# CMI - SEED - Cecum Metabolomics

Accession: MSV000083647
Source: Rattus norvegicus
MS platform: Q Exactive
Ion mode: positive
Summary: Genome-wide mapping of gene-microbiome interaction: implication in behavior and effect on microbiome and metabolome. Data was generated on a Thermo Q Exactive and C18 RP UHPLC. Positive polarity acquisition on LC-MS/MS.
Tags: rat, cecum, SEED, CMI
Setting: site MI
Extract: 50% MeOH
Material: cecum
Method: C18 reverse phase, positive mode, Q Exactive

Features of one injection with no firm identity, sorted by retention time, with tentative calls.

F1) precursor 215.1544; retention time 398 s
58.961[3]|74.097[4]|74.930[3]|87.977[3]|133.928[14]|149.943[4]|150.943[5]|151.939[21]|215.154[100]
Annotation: Reads as inorganic or metal-containing ion. Confidence 0.80.

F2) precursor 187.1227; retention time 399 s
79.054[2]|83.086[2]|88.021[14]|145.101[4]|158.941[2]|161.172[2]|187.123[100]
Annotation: Best ion formula, uncertain: C12H15N2+. A better scan would help confirm this.

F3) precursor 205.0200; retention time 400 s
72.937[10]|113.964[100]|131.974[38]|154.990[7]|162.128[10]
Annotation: Reads as inorganic or metal-containing ion. Confidence 0.80.
